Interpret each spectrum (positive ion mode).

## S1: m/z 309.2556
309.2566 <100.00> C23H33+ precursor; 215.1793 <8.20> C16H23+ loss of C7H10; 213.1638 <6.73> C16H21+ loss of C7H12; 201.1639 <9.44> C15H21+; 199.1482 <7.90> C15H19+; 161.1323 <7.12> C12H17+; 149.1325 <17.31> C11H17+; 147.1168 <7.38> C11H15+; 146.1045 <6.34>; 145.1012 <44.97> C11H13+
Result: Ion formula probably C23H33+. Possibly formed in the source. Retention time: 4.8 min.

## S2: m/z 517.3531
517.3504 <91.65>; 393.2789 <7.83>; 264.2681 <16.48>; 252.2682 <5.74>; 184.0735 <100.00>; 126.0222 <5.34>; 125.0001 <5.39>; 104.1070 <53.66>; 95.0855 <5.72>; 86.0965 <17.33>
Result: By mass alone: 104.1070 C5H14NO+, 95.0855 C7H11+, 86.0965 C5H12N+. Retention time: 5.0 min.

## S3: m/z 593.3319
593.3293 <7.53> C33H45N4O6+ precursor; 468.2480 <7.29> C26H34N3O5+; 345.1770 <6.52> C14H25N4O6+; 344.1706 <23.52>; 343.1650 <14.73> C19H23N2O4+; 304.1735 <11.23>; 303.1695 <56.98> C17H23N2O3+; 181.1054 <11.55>; 180.1020 <100.00> C10H14NO2+; 124.0760 <11.04> C7H10NO+
Result: Tentatively Urobilinogen, CCC1=C(C)C(Cc2[nH]c(Cc3[nH]c(CC4NC(=O)C(C)=C4CC)c(C)c3CCC(=O)O)c(CCC(=O)O)c2C)NC1=O (C33H44N4O6, [M+H]+). Likely class: Tetrapyrroles and derivatives. Retention time: 4.9 min.
Structure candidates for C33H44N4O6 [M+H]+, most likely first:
- Urobilinogen, CCC1=C(C)C(Cc2[nH]c(Cc3[nH]c(CC4NC(=O)C(C)=C4CC)c(C)c3CCC(=O)O)c(CCC(=O)O)c2C)NC1=O: 0.63
- CCC1=C(C)C(Cc2[nH]c(Cc3[nH]c(CC4NC(=O)C(CC)=C4C)c(C)c3CCC(=O)O)c(CCC(=O)O)c2C)NC1=O: 0.06
- other: 0.31

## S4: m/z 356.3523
356.3520 <100.00> C22H46NO2+ precursor; 175.1482 <6.13> C13H19+; 161.1324 <11.51> C12H17+; 147.1168 <7.96> C11H15+; 135.1169 <10.41> C10H15+; 121.1012 <6.34> C9H13+; 109.1012 <6.07> C8H13+; 107.0855 <7.00> C8H11+; 95.0854 <8.07> C7H11+; 81.0699 <9.56> C6H9+
Result: Ion formula probably C22H46NO2+. Retention time: 4.9 min.

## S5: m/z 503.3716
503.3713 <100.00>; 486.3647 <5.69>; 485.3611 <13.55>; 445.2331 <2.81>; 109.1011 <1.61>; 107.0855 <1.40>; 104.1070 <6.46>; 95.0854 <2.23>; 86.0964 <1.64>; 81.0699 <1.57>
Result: Mass differences fit H2O to 485.3611. By mass alone: 109.1011 C8H13+, 107.0855 C8H11+, 104.1070 C5H14NO+, 95.0854 C7H11+, 86.0964 C5H12N+, 81.0699 C6H9+. Tentative formulas, best first: C26H51N2O7+ (score 0.15, explains 76%). Retention time: 5.1 min.

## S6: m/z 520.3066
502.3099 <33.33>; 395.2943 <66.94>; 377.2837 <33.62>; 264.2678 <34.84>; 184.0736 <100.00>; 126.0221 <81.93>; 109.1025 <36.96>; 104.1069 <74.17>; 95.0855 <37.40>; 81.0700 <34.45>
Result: By mass alone: 104.1069 C5H14NO+, 95.0855 C7H11+, 81.0700 C6H9+. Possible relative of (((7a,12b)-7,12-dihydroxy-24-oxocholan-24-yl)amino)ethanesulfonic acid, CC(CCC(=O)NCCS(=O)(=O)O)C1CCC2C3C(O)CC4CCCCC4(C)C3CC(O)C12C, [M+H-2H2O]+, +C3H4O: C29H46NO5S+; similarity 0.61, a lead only. Retention time: 5.0 min.

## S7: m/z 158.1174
158.1176 <20.53> C8H16NO2+ precursor; 131.9744 <23.34>; 131.0856 <18.47>; 112.1121 <100.00> C7H14N+ loss of CH2O2; 112.0758 <21.61> C6H10NO+ loss of C2H6O; 102.0550 <21.62> C4H8NO2+ loss of C4H8; 86.0965 <36.82> C5H12N+ loss of C3H4O2; 72.0810 <17.29> C4H10N+ loss of C4H6O2; 69.0701 <21.52> C5H9+ loss of C3H7NO2; 56.0500 <18.77> C3H6N+
Result: Ion C8H16NO2+, likely [M+H]+ of C8H15NO2; structure open. Retention time: 5.0 min.
Structure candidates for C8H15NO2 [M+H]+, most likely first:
- 2-methyl-4-(2-methylpropyl)-1,3-oxazolidin-5-one, CC(C)CC1NC(C)OC1=O: 0.09
- 2-(ethenylamino)-4-methylpentanoic acid, C=CNC(CC(C)C)C(=O)O: 0.05
- other: 0.86

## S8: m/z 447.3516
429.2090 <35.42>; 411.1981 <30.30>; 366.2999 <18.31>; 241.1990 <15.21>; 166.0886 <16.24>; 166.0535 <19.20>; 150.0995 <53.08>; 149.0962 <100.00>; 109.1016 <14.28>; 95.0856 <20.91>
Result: By mass alone: 109.1016 C8H13+, 95.0856 C7H11+. Retention time: 5.0 min.

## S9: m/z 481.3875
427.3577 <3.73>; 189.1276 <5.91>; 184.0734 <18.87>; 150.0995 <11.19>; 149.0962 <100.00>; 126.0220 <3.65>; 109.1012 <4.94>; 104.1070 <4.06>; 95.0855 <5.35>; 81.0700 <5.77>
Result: By mass alone: 95.0855 C7H11+, 81.0700 C6H9+. Retention time: 4.9 min.

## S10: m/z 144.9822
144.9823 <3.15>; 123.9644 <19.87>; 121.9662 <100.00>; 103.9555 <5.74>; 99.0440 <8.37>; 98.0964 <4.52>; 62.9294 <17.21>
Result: Reads as inorganic or metal-containing ion. Retention time: 5.1 min.

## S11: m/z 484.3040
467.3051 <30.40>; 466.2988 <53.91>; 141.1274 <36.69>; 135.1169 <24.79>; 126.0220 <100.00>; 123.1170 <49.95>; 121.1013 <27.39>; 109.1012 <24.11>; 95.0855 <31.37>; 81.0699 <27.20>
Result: By mass alone: 135.1169 C10H15+, 123.1170 C9H15+, 121.1013 C9H13+, 109.1012 C8H13+, 95.0855 C7H11+, 81.0699 C6H9+. Retention time: 4.7 min.

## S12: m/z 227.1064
227.1065 <100.00> C15H15O2+ precursor; 212.0832 <6.14> C14H12O2+•; 167.0854 <8.37> C13H11+ loss of C2H4O2; 149.0597 <26.12> C9H9O2+ loss of C6H6; 143.0856 <7.60> C11H11+ loss of C4H4O2; 135.0442 <5.91> C8H7O2+ loss of C7H8; 123.0441 <6.17> C7H7O2+; 121.0649 <15.72> C8H9O+; 117.0699 <31.57> C9H9+; 91.0541 <18.98> C7H7+
Result: Tentatively Pinosylvin methyl ether, COc1cc(O)cc(C=Cc2ccccc2)c1 (C15H14O2, [M+H]+). Likely class: Stilbenes. Retention time: 4.9 min.
Structure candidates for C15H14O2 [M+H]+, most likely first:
- Pinosylvin methyl ether, COc1cc(O)cc(C=Cc2ccccc2)c1: 0.65
- C=C1C(OC)=CC(=O)C1C=Cc1ccccc1: 0.04
- 5-methoxy-2-[(E)-2-phenylethenyl]phenol, COc1ccc(C=Cc2ccccc2)c(O)c1: 0.03
- other: 0.28

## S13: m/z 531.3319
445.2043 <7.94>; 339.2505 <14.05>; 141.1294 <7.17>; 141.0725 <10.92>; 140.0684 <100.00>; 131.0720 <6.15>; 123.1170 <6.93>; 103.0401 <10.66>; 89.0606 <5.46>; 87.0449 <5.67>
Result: By mass alone: 123.1170 C9H15+, 89.0606 C4H9O2+, 87.0449 C4H7O2+. Retention time: 4.8 min.

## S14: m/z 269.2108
251.2002 <17.25> C16H27O2+ loss of H2O; 223.2056 <17.90> C15H27O+ loss of CH2O2; 156.1100 <11.99>; 155.1067 <100.00> C9H15O2+; 141.1276 <24.88> C9H17O+; 125.0962 <27.08> C8H13O+; 121.1013 <10.80> C9H13+; 109.1012 <12.06> C8H13+; 95.0855 <13.26> C7H11+; 81.0700 <17.90> C6H9+
Result: A weak lead: FA 16:2;O, C16H28O3, [M+H]+. Retention time: 5.2 min.

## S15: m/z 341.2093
341.2087 <49.85> C20H30NaO3+ precursor; 324.2009 <25.42>; 323.1977 <100.00> C20H28NaO2+ loss of H2O; 133.1015 <7.73> C10H13+; 121.1012 <7.33> C9H13+; 109.1013 <8.39> C8H13+; 95.0854 <14.32> C7H11+; 85.0284 <13.71> C4H5O2+; 81.0699 <11.26> C6H9+; 69.0701 <9.50> C5H9+
Result: Ion C20H30NaO3+, likely [M+Na]+ of C20H30O3; structure open. This scan alone may not settle the call. Retention time: 5.3 min.

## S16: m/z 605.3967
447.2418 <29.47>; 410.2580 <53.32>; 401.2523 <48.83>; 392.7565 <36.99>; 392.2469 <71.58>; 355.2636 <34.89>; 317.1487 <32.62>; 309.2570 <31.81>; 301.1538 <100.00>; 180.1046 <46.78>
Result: Unassigned. Retention time: 4.8 min.

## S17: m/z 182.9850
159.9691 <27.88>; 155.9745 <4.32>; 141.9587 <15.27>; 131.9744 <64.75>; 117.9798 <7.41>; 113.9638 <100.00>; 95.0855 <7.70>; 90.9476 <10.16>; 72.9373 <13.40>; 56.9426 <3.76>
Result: Reads as inorganic or metal-containing ion. Retention time: 5.3 min.

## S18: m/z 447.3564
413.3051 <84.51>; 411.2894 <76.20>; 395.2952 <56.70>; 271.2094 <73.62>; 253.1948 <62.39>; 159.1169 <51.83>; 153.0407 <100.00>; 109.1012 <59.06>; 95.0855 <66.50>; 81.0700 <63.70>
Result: By mass alone: 159.1169 C12H15+, 109.1012 C8H13+, 95.0855 C7H11+, 81.0700 C6H9+. Retention time: 4.8 min.

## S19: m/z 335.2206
335.2200 <87.70> C20H31O4+ precursor; 317.2110 <63.09> C20H29O3+ loss of H2O; 299.1996 <54.98> C20H27O2+ loss of 2 H2O; 107.0854 <50.34> C8H11+; 95.0854 <72.07> C7H11+; 93.0699 <59.96> C7H9+; 89.0596 <100.00>; 81.0700 <83.20> C6H9+; 71.0858 <76.12> C5H11+; 57.0703 <62.99> C4H9+
Result: Ion formula C20H31O4+; adduct and structure open. This scan alone may not settle the call. Retention time: 5.1 min.
Structure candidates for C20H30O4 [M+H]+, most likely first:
- CC1(C(=O)O)CCCC2(C)C3CC4OC(C)(C)C4(O)C=C3CCC12: 0.06
- CC(C)C1=CC23CCC4C(C)(C(=O)O)CCCC4(C)C2CC1OO3: 0.03
- 9,13-Epidioxy-8(14)-abieten-18-oic acid, CC(C)C12C=C3CCC4C(C)(C(=O)O)CCCC4(C)C3(CC1)OO2: 0.03
- other: 0.88

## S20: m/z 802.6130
410.3258 <5.33> C24H44NO4+; 375.2886 <7.08> C24H39O3+; 358.2816 <27.27>; 357.2784 <100.00> C24H37O2+; 355.2628 <4.03> C24H35O2+; 339.2678 <10.49> C24H35O+; 221.1533 <4.12> C14H21O2+; 215.1792 <5.53> C16H23+; 195.1381 <4.35> C12H19O2+; 135.1168 <4.17> C10H15+
Result: Ion formula probably C48H84NO8+. Another ion of the same compound would help confirm this. Retention time: 5.0 min.

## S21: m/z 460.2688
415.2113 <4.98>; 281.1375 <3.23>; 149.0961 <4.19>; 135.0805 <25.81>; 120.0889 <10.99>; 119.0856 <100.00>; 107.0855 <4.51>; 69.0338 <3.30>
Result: By mass alone: 119.0856 C9H11+. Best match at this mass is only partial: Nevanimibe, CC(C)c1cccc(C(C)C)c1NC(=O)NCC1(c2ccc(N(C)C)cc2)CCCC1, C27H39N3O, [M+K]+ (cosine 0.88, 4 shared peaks). Retention time: 4.9 min.

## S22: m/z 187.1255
187.1294 <51.40>; 145.1014 <32.24>; 133.1011 <39.75>; 126.0551 <52.39>; 107.0854 <32.55> C8H11+ loss of CH8N2S; 105.0697 <28.66>; 95.0855 <44.89> C7H11+ loss of C2H8N2S; 88.0216 <100.00> C3H6NS+ loss of C6H13N; 83.0855 <30.14> C6H11+; 81.0699 <38.47> C6H9+
Result: Ion formula probably C9H19N2S+. The call may need more than this one scan. Retention time: 5.0 min.
Structure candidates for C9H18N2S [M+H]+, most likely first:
- 3-cyclohexyl-1,1-dimethylthiourea, CN(C)C(=S)NC1CCCCC1: 0.29
- other: 0.71

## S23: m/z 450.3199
397.3106 <22.80>; 373.2734 <37.01> C24H37O3+ loss of C2H7NO2; 357.2786 <78.86> C24H37O2+ loss of C2H7NO3; 356.2669 <31.37>; 355.2631 <100.00> C24H35O2+ loss of C2H9NO3; 337.2517 <44.36> C24H33O+; 109.1012 <17.13> C8H13+; 95.0854 <18.87> C7H11+; 81.0699 <16.60> C6H9+; 60.0448 <99.71>
Result: Ion formula probably C26H44NO5+. Likely class: Steroids and steroid derivatives. Retention time: 5.1 min.

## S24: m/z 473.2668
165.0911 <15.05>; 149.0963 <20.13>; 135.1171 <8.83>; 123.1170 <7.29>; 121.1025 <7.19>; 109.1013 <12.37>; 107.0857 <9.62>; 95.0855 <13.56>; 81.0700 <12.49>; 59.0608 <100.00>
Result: Ion formula probably C26H42KO5+. Another ion of the same compound would help confirm this. Some main peaks are unassigned, so the spectrum may be mixed. Retention time: 4.9 min.

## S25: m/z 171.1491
171.1492 <100.00> C9H19N2O+ precursor; 150.0141 <5.49>; 148.9776 <4.94>; 122.0207 <3.96>; 89.0710 <84.18> C3H9N2O+ loss of C6H10; 86.0973 <4.73> C5H12N+ loss of C4H7NO; 83.0856 <13.54> C6H11+ loss of C3H8N2O; 72.0446 <52.54> C3H6NO+ loss of C6H13N; 69.0707 <3.72> C5H9+; 55.0547 <7.53> C4H7+
Result: Ion C9H19N2O+, likely [M+H]+ of C9H18N2O; structure open. Retention time: 4.9 min.
Structure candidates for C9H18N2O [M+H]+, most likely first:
- 3-Cyclohexyl-1,1-dimethylurea, CN(C)C(=O)NC1CCCCC1: 0.16
- other: 0.84

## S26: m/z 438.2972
438.2974 <37.82> C21H45NO6P+ precursor; 420.2874 <20.32> C21H43NO5P+ loss of H2O; 284.2941 <41.60> C18H38NO+; 267.2872 <20.64>; 266.2837 <100.00> C18H36N+; 149.0961 <14.87> C10H13O+; 109.1012 <12.57> C8H13+; 95.0855 <15.03> C7H11+; 81.0699 <12.94> C6H9+; 57.0704 <11.42> C4H9+
Result: Probably LPE O-16:1, C21H44NO6P, as [M+H]+. Retention time: 5.3 min.

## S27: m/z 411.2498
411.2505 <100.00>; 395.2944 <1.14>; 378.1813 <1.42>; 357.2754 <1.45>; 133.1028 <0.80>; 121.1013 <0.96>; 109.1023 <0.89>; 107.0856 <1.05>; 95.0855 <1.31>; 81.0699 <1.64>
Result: Ion formula probably C24H36NaO4+. This scan alone may not settle the call. Retention time: 4.9 min.

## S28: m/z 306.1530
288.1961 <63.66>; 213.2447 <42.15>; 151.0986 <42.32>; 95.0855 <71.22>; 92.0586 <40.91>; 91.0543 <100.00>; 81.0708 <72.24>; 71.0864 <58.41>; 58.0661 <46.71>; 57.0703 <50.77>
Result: By mass alone: 95.0855 C7H11+, 91.0543 C7H7+, 81.0708 C6H9+, 71.0864 C5H11+, 58.0661 C3H8N+, 57.0703 C4H9+. Tentative formulas, best first: C13H24NO7+ (score 0.19, explains 84%); C17H24NO2S+ (score 0.09, explains 84%). Retention time: 5.2 min.

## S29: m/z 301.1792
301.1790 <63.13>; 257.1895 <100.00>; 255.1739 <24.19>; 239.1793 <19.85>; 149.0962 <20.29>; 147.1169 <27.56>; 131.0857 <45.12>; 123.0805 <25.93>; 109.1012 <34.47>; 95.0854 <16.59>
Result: Mass differences fit CO2 to 257.1895, CH2O2 to 255.1739. Tentative formulas, best first: C19H25O3+ (score 0.89, explains 92%). Assuming C19H25O3+: fragments: 257.1895 C18H25O+, 255.1739 C18H23O+, 239.1793 C18H23+, 149.0962 C10H13O+, 147.1169 C11H15+, 131.0857 C10H11+, 123.0805 C8H11O+, 109.1012 C8H13+, 95.0854 C7H11+. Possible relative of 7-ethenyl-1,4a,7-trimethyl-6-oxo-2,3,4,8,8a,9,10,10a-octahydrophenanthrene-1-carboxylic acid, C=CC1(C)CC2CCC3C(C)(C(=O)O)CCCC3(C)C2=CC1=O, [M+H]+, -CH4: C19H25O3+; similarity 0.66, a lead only. Retention time: 4.9 min.

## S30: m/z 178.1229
178.1226 <100.00> C11H16NO+ precursor; 123.1169 <8.97> C9H15+ loss of C2HNO; 120.0527 <5.12>; 119.0493 <47.71> C8H7O+ loss of C3H9N; 109.1014 <9.91> C8H13+ loss of C3H3NO; 95.0855 <13.09> C7H11+ loss of C4H5NO; 91.0542 <14.04> C7H7+ loss of C4H9NO; 88.0215 <11.07>; 81.0700 <8.34> C6H9+ loss of C5H7NO; 58.0656 <21.09> C3H8N+
Result: Ion C11H16NO+, likely [M]+ of C11H16NO; structure open. Retention time: 5.2 min.
Structure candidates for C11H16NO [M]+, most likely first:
- (2-formylphenyl)methyl-trimethylazanium, C[N+](C)(C)Cc1ccccc1C=O: 0.35
- trimethyl(phenacyl)azanium, C[N+](C)(C)CC(=O)c1ccccc1: 0.14
- (3-formylphenyl)methyl-trimethylazanium, C[N+](C)(C)Cc1cccc(C=O)c1: 0.12
- (4-formylphenyl)methyl-trimethylazanium, C[N+](C)(C)Cc1ccc(C=O)cc1: 0.10
- other: 0.29

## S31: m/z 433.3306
415.3208 <21.58> C27H43O3+ loss of H2O; 398.3135 <40.38>; 397.3102 <100.00> C27H41O2+ loss of 2 H2O; 379.2998 <25.22> C27H39O+ loss of 3 H2O; 159.1168 <21.45> C12H15+; 147.1169 <22.74> C11H15+; 119.0856 <21.86> C9H11+; 109.1013 <33.28> C8H13+; 95.0855 <30.71> C7H11+; 81.0700 <23.41> C6H9+
Result: [M+H-H2O]+ of C27H46O5; a weak lead is trihydroxycholestanoic acid, CC(CCCC(C)C1CCC2C3C(O)CC4CC(O)CCC4(C)C3CC(O)C12C)C(=O)O or something close to it. Likely class: Steroids and steroid derivatives. Retention time: 5.2 min.
Structure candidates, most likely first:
- 3beta,4beta-dihydroxycholest-5-en-26-oate, CC(CCCC(C)C1CCC2C3CC=C4C(O)C(O)CCC4(C)C3CCC12C)C(=O)O as [M+H]+: 0.05
- trihydroxycholestanoic acid, CC(CCCC(C)C1CCC2C3C(O)CC4CC(O)CCC4(C)C3CC(O)C12C)C(=O)O as [M+H-H2O]+: 0.04
- CC(CCCC(C)C1CC(O)C2C3C(O)CC4CC(O)CCC4(C)C3CCC12C)C(=O)O as [M+H-H2O]+: 0.03
- CC(CCCC(C)C1C(O)CC2C3C(O)CC4CC(O)CCC4(C)C3CCC21C)C(=O)O as [M+H-H2O]+: 0.03
- other: 0.85

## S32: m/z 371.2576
371.2577 <100.00> C24H35O3+ precursor; 353.2472 <10.14> C24H33O2+ loss of H2O; 236.1723 <8.26>; 235.1689 <42.70> C15H23O2+; 217.1585 <10.26> C15H21O+; 175.1118 <9.14> C12H15O+; 161.0959 <11.41> C11H13O+; 135.1169 <8.61> C10H15+; 121.1012 <7.71> C9H13+; 97.0647 <8.44> C6H9O+
Result: Likely 3-oxochola-4,6-dien-24-oate, CC(CCC(=O)O)C1CCC2C3C=CC4=CC(=O)CCC4(C)C3CCC12C (C24H34O3, [M+H]+). Likely class: Steroids and steroid derivatives. Retention time: 5.2 min.
Structure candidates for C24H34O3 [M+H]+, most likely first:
- 3-oxochola-4,6-dien-24-oate, CC(CCC(=O)O)C1CCC2C3C=CC4=CC(=O)CCC4(C)C3CCC12C: 0.86
- C=CCC1CC2=CC(=O)CCC2(C)C2CCC3(C)C(CC(=O)O)CCC3C12: 0.03
- other: 0.11

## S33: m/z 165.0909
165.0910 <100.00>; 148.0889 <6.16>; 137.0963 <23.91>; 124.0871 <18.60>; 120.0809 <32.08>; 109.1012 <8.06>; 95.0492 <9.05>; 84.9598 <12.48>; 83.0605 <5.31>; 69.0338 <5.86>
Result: Mass differences fit CO to 137.0963. By mass alone: 120.0809 C8H10N+, 109.1012 C8H13+. Retention time: 4.9 min.

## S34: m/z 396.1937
380.1907 <4.10>; 379.1846 <28.71>; 378.1813 <100.00> C22H24N3O3+ loss of H2O; 348.1716 <4.28> C21H22N3O2+ loss of CH4O2; 319.1665 <9.28> C17H23N2O4+ loss of C5H3N; 318.1598 <5.56> C20H20N3O+ loss of C2H6O3; 304.1487 <6.24>; 119.0857 <44.70> C9H11+; 95.0856 <3.98>; 81.0699 <4.28> C6H9+
Result: Ion formula probably C22H26N3O4+. Retention time: 4.9 min.

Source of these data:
Organism or sample type: Mus musculus
Mass spectrometer: Q-Exactive
Preparation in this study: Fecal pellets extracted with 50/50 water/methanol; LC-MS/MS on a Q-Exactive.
Treatment: room air control
Material: feces
Extract: 50/50 water/methanol
Time: collection 11
Medium: high-fat diet
Latitude and longitude as deposited: 32.84 N, 117.26 W
Cage: 8
Genotype: LDLR knockout
Setting: On counter
Dose: 6 weeks
Title: Mouse Fecal Metabolites
Repository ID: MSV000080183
